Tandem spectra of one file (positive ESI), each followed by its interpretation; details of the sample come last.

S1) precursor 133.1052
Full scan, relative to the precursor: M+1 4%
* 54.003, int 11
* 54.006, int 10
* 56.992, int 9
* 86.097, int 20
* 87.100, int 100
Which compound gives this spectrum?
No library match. No formula scored well. Neutral losses: CH2O2 to 87.100. Retention time: 7.4 min.

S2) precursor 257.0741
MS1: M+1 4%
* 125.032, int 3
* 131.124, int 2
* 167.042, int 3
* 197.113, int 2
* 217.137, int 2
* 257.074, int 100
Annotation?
Tentative composition C8H14N2NaO6+. Estimated probability 0.61. Retention time: 7.7 min.
Fragment ions: 257.074 = C8H14N2NaO6+ (precursor); 167.042 = C5H8N2NaO3+ (C3H6O3 lost); 125.032 = C3H6N2NaO2+

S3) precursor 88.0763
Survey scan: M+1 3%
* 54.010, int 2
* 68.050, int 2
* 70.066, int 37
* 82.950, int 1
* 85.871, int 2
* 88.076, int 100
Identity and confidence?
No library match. No formula scored well. Neutral losses: H2O to 70.066. Retention time: 7.7 min.

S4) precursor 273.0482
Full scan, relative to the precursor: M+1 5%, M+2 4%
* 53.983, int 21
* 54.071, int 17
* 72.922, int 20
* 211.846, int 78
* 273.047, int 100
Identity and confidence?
Likely inorganic or metal-containing ion. Estimated probability 0.65. Retention time: 8.6 min.

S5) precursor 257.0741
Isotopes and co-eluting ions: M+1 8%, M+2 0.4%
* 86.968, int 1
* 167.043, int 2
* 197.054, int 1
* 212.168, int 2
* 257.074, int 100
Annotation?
Tentative composition C8H14N2NaO6+. Estimated probability 0.73. Retention time: 9.0 min.
Fragment ions: 257.074 = C8H14N2NaO6+ (precursor); 197.054 = C6H10N2NaO4+ (C2H4O2 lost); 167.043 = C5H8N2NaO3+ (C3H6O3 lost); 86.968 = NaO4+

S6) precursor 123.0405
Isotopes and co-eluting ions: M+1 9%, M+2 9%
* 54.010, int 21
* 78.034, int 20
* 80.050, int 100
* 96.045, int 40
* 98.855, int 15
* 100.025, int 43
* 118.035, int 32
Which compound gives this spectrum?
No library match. No formula scored well. Retention time: 10.8 min.

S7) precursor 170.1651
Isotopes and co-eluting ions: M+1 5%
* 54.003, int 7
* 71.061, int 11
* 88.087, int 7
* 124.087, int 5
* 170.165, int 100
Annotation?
C9H20N3+; most likely C9H19N3 as [M+H]+. No structure assigned. Estimated probability 0.76. Retention time: 10.8 min.
Fragment ions: 170.165 = C9H20N3+ (precursor); 88.087 = C3H10N3+ (C6H10 lost); 71.061 = C3H7N2+ (C6H13N lost)

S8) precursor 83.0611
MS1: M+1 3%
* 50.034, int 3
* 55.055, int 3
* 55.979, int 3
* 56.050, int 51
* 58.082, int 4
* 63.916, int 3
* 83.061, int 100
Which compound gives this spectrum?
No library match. No formula scored well. Neutral losses: HCN to 56.050. Retention time: 11.0 min.

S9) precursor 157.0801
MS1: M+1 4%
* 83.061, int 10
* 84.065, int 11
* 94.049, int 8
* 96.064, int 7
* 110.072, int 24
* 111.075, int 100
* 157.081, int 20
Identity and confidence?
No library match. No formula scored well. Neutral losses: CH2O2 to 111.075. Retention time: 12.0 min.

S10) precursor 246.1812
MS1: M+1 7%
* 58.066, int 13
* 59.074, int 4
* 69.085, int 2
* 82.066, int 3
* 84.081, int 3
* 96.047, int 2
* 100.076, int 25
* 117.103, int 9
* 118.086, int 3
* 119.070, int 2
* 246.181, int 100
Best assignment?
Tentatively C[N+](C)(C)CC(=O)NCCCCC(N)C(=O)O (C11H24N3O3, [M]+). Estimated probability 0.60. Retention time: 18.4 min.
Fragment ions: 246.181 = C11H24N3O3+ (precursor); 119.070 = C5H11O3+; 118.086 = C5H12NO2+; 117.103 = C5H13N2O+; 100.076 = C5H10NO+; 84.081 = C5H10N+; 82.066 = C5H8N+; 58.066 = C3H8N+
Structure candidates for C11H24N3O3 [M]+, most likely first: C[N+](C)(C)CC(=O)NCCCCC(N)C(=O)O, p=0.60; C[N+](C)(C)CC(=O)NC(CCCCN)C(=O)O (in silico), p=0.05; something else, p=0.35

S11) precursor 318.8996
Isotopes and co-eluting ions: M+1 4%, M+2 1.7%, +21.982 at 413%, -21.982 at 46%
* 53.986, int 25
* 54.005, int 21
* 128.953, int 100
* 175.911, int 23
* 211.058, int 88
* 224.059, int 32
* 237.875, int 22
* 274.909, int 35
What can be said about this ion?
Likely inorganic or metal-containing ion. Estimated probability 0.65. Retention time: 24.7 min.

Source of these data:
Source: Homo sapiens
Acquired on: Thermo Q Exactive HF hybrid Orbitrap
Study design: Pancreatic cancer cells were treated with the glutamine antagonist DON or vehicle to test how broad glutamine antagonism affects metabolism. Lipidomics of treated cells examined changes in membrane lipids.
Sample: material: cultured PDAC cells; treatment: DON (6-diazo-5-oxo-L-norleucine); chromatography: HILIC; WatersTM CSH-C18 (2.1 x100 mm, 1.7 μm)
Dataset: Targeting Pancreatic Cancer Metabolic Dependencies through Glutamine Antagonism (Lipidomics-human)
